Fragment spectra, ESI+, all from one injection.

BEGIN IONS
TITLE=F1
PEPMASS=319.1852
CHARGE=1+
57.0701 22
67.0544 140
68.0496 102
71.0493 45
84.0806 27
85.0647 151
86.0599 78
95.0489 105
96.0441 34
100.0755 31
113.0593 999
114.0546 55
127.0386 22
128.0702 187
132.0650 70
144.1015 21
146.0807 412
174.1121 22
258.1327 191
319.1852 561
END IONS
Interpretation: Best ion formula, uncertain: C14H27N2O6+. Estimated probability 0.69. RT = 93 s.
Peak assignments: 67.0544 C5H7+; 68.0496 C4H6N+; 71.0493 C4H7O+; 85.0647 C5H9O+; 86.0599 C4H8NO+; 95.0489 C6H7O+; 113.0593 C6H9O2+; 114.0546 C5H8NO2+; 128.0702 C6H10NO2+; 132.0650 C5H10NO3+; 146.0807 C6H12NO3+; 258.1327 C12H20NO5+ (loss of C2H7NO); 319.1852 C14H27N2O6+ precursor

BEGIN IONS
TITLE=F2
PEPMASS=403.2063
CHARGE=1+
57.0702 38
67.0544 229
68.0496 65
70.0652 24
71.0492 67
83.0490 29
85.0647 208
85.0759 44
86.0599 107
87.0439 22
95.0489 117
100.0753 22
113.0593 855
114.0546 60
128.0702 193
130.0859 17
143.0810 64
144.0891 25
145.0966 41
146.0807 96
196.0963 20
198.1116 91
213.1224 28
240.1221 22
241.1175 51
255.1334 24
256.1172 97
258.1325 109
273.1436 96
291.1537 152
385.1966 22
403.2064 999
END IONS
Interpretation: Best ion formula, uncertain: C18H31N2O8+. Estimated probability 0.50. RT = 94 s.
Peak assignments: 57.0702 C4H9+; 67.0544 C5H7+; 68.0496 C4H6N+; 71.0492 C4H7O+; 85.0647 C5H9O+; 85.0759 C4H9N2+; 86.0599 C4H8NO+; 95.0489 C6H7O+; 113.0593 C6H9O2+; 114.0546 C5H8NO2+; 128.0702 C6H10NO2+; 143.0810 C6H11N2O2+; 145.0966 C6H13N2O2+; 146.0807 C6H12NO3+; 198.1116 C10H16NO3+; 241.1175 C11H17N2O4+; 256.1172 C12H18NO5+; 258.1325 C12H20NO5+; 273.1436 C12H21N2O5+; 291.1537 C12H23N2O6+; 403.2064 C18H31N2O8+ precursor

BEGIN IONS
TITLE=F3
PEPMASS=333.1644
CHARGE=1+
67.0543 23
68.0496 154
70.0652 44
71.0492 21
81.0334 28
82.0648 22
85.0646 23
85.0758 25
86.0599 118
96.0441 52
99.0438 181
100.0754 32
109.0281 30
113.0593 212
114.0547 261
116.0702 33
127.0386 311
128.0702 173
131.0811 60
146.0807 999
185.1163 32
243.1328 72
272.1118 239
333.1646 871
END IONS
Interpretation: Small ions: 146.0807 C6H12NO3+, 131.0811 C5H11N2O2+, 128.0702 C6H10NO2+, 127.0386 C6H7O3+, 114.0547 C5H8NO2+, 113.0593 C6H9O2+, 99.0438 C5H7O2+, 96.0441 C5H6NO+, 86.0599 C4H8NO+, 68.0496 C4H6N+. RT = 95 s

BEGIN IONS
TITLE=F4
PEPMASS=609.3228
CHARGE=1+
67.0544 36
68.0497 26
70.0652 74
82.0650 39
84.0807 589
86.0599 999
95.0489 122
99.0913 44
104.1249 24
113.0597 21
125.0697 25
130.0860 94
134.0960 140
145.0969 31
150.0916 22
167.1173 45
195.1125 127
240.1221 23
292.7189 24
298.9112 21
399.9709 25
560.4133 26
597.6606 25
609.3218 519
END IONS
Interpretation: Small ions: 134.0960 C9H12N+, 130.0860 C6H12NO2+, 95.0489 C6H7O+, 86.0599 C4H8NO+, 84.0807 C5H10N+, 70.0652 C4H8N+. Commonly read as 84.0807 (lysine or pipecolate immonium), though other structures fit. RT = 96 s

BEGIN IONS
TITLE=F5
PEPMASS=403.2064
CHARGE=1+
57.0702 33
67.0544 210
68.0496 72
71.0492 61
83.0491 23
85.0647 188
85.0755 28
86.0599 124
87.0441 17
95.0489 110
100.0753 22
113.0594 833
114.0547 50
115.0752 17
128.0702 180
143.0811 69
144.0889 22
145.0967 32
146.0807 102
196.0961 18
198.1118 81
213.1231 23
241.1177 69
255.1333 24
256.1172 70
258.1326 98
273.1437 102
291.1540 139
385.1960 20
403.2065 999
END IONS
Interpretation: Best ion formula, uncertain: C18H31N2O8+. Estimated probability 0.50. RT = 97 s.
Peak assignments: 57.0702 C4H9+; 67.0544 C5H7+; 68.0496 C4H6N+; 71.0492 C4H7O+; 85.0647 C5H9O+; 86.0599 C4H8NO+; 95.0489 C6H7O+; 113.0594 C6H9O2+; 114.0547 C5H8NO2+; 128.0702 C6H10NO2+; 143.0811 C6H11N2O2+; 146.0807 C6H12NO3+; 198.1118 C10H16NO3+; 241.1177 C11H17N2O4+; 256.1172 C12H18NO5+; 258.1326 C12H20NO5+; 273.1437 C12H21N2O5+; 291.1540 C12H23N2O6+; 403.2065 C18H31N2O8+ precursor

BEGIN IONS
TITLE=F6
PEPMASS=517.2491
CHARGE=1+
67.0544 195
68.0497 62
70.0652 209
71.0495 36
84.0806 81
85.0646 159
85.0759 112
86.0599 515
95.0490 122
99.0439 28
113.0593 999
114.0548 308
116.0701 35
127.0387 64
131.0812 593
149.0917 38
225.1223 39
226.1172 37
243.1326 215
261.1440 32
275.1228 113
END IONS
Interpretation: Small ions: 131.0812 C5H11N2O2+, 127.0387 C6H7O3+, 114.0548 C5H8NO2+, 113.0593 C6H9O2+, 95.0490 C6H7O+, 86.0599 C4H8NO+, 85.0759 C4H9N2+, 85.0646 C5H9O+, 84.0806 C5H10N+, 70.0652 C4H8N+, 68.0497 C4H6N+, 67.0544 C5H7+. Commonly read as 70.0652 (proline immonium), though other structures fit. Formula candidates: C22H37N4O10+, score 0.25. RT = 101 s

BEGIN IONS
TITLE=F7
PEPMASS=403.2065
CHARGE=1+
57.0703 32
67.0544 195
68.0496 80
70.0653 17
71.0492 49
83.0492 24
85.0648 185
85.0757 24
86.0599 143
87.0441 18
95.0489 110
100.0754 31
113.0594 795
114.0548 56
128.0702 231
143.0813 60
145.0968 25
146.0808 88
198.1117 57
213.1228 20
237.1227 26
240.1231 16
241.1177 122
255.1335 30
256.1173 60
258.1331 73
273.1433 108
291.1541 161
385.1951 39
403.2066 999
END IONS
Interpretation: Best ion formula, uncertain: C18H31N2O8+. Estimated probability 0.50. RT = 101 s.
Peak assignments: 57.0703 C4H9+; 67.0544 C5H7+; 68.0496 C4H6N+; 71.0492 C4H7O+; 85.0648 C5H9O+; 86.0599 C4H8NO+; 95.0489 C6H7O+; 113.0594 C6H9O2+; 114.0548 C5H8NO2+; 128.0702 C6H10NO2+; 143.0813 C6H11N2O2+; 146.0808 C6H12NO3+; 198.1117 C10H16NO3+; 241.1177 C11H17N2O4+; 256.1173 C12H18NO5+; 258.1331 C12H20NO5+; 273.1433 C12H21N2O5+; 291.1541 C12H23N2O6+; 385.1951 C18H29N2O7+ (loss of H2O); 403.2066 C18H31N2O8+ precursor

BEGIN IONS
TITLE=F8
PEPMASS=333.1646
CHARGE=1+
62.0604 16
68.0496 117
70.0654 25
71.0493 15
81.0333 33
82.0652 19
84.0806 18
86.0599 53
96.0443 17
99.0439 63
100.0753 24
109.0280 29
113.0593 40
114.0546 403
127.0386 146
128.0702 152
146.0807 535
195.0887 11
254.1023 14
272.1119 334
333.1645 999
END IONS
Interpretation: Formula candidates: C14H25N2O7+, score 0.75. Top candidate: [M+H]+ of C14H24N2O7. If C14H25N2O7+: peaks explained: 272.1119 C12H18NO6+, 146.0807 C6H12NO3+, 128.0702 C6H10NO2+, 127.0386 C6H7O3+, 114.0546 C5H8NO2+, 113.0593 C6H9O2+, 109.0280 C6H5O2+, 100.0753 C5H10NO+, 99.0439 C5H7O2+, 86.0599 C4H8NO+, 81.0333 C5H5O+, 70.0654 C4H8N+, 68.0496 C4H6N+. RT = 102 s

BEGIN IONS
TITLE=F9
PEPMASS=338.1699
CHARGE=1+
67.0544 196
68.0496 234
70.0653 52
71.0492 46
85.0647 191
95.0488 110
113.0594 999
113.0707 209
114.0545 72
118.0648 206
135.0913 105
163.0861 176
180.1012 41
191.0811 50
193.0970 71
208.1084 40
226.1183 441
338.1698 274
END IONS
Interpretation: Best ion formula, uncertain: C16H24N3O5+. Estimated probability 0.76. RT = 106 s.
Peak assignments: 67.0544 C5H7+; 68.0496 C4H6N+; 70.0653 C4H8N+; 71.0492 C4H7O+; 85.0647 C5H9O+; 95.0488 C6H7O+; 113.0594 C6H9O2+; 113.0707 C5H9N2O+; 114.0545 C5H8NO2+; 118.0648 C8H8N+; 135.0913 C8H11N2+; 163.0861 C9H11N2O+; 180.1012 C10H14NO2+; 191.0811 C10H11N2O2+; 193.0970 C10H13N2O2+; 226.1183 C10H16N3O3+; 338.1698 C16H24N3O5+ precursor

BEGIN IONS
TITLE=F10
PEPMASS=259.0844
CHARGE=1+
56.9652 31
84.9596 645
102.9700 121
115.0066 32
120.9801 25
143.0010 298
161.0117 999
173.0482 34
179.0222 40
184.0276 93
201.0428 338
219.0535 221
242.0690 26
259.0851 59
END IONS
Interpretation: Probably not a sample metabolite as such: calcium adduct ion, CaC10H19O5+. Estimated probability 0.88. RT = 108 s

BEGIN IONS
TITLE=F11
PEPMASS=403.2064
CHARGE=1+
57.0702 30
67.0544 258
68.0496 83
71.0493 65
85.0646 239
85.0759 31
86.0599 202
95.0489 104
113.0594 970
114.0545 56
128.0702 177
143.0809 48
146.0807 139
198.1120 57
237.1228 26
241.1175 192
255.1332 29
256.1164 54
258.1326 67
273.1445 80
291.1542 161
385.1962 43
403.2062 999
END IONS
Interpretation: Best ion formula, uncertain: C18H31N2O8+. Estimated probability 0.50. RT = 110 s.
Peak assignments: 67.0544 C5H7+; 68.0496 C4H6N+; 71.0493 C4H7O+; 85.0646 C5H9O+; 86.0599 C4H8NO+; 95.0489 C6H7O+; 113.0594 C6H9O2+; 114.0545 C5H8NO2+; 128.0702 C6H10NO2+; 143.0809 C6H11N2O2+; 146.0807 C6H12NO3+; 198.1120 C10H16NO3+; 241.1175 C11H17N2O4+; 256.1164 C12H18NO5+; 258.1326 C12H20NO5+; 273.1445 C12H21N2O5+; 291.1542 C12H23N2O6+; 385.1962 C18H29N2O7+ (loss of H2O); 403.2062 C18H31N2O8+ precursor

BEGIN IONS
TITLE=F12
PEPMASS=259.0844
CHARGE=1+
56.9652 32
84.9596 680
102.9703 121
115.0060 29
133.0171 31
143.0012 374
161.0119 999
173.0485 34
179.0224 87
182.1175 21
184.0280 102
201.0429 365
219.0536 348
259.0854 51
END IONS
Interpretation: Probably not a sample metabolite as such: calcium adduct ion, CaC10H19O5+. Estimated probability 0.88. RT = 111 s

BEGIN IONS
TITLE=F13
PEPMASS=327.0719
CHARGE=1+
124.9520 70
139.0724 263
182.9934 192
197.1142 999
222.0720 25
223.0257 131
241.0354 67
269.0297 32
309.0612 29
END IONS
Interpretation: Formula candidates: C9H22NaO7P2+, score 0.60. Top candidate: [M+Na]+ of C9H22O7P2. If C9H22NaO7P2+: assigned ions: 241.0354 C5H16NaO5P2+, 223.0257 C5H14NaO4P2+, 182.9934 C2H10NaO4P2+, 139.0724 C6H12NaO2+. RT = 112 s

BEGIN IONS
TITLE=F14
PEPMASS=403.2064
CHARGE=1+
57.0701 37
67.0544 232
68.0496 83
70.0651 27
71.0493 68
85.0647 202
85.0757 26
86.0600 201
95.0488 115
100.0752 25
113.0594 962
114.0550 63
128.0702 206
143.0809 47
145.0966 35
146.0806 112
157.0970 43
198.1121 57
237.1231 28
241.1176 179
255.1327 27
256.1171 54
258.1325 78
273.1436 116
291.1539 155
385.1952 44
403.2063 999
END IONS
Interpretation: Best ion formula, uncertain: C18H31N2O8+. Estimated probability 0.50. RT = 113 s.
Peak assignments: 67.0544 C5H7+; 68.0496 C4H6N+; 71.0493 C4H7O+; 85.0647 C5H9O+; 86.0600 C4H8NO+; 95.0488 C6H7O+; 113.0594 C6H9O2+; 114.0550 C5H8NO2+; 128.0702 C6H10NO2+; 143.0809 C6H11N2O2+; 146.0806 C6H12NO3+; 157.0970 C7H13N2O2+; 198.1121 C10H16NO3+; 241.1176 C11H17N2O4+; 256.1171 C12H18NO5+; 258.1325 C12H20NO5+; 273.1436 C12H21N2O5+; 291.1539 C12H23N2O6+; 385.1952 C18H29N2O7+ (loss of H2O); 403.2063 C18H31N2O8+ precursor

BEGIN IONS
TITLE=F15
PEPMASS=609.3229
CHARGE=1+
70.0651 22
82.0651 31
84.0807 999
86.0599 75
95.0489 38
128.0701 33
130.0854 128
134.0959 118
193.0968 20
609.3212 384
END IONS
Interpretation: Small ions: 134.0959 C9H12N+, 86.0599 C4H8NO+, 84.0807 C5H10N+. Commonly read as 84.0807 (lysine or pipecolate immonium), though other structures fit. RT = 114 s

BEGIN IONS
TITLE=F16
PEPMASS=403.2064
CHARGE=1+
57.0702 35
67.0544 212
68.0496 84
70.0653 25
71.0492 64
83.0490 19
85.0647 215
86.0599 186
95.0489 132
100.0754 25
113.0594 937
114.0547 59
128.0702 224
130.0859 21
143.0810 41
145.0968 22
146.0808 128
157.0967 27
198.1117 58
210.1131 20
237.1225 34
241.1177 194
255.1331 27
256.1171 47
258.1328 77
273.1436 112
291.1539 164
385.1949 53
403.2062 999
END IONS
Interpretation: Best ion formula, uncertain: C18H31N2O8+. Estimated probability 0.50. RT = 117 s.
Peak assignments: 67.0544 C5H7+; 68.0496 C4H6N+; 71.0492 C4H7O+; 85.0647 C5H9O+; 86.0599 C4H8NO+; 95.0489 C6H7O+; 113.0594 C6H9O2+; 114.0547 C5H8NO2+; 128.0702 C6H10NO2+; 143.0810 C6H11N2O2+; 146.0808 C6H12NO3+; 198.1117 C10H16NO3+; 241.1177 C11H17N2O4+; 256.1171 C12H18NO5+; 258.1328 C12H20NO5+; 273.1436 C12H21N2O5+; 291.1539 C12H23N2O6+; 385.1949 C18H29N2O7+ (loss of H2O); 403.2062 C18H31N2O8+ precursor

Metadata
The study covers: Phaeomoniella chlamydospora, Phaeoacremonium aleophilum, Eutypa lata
Acquired on: Q Exactive
Material: fungal culture extract
Study: Fungal Siderophores
Tags: Wine, Fungus, Siderophore
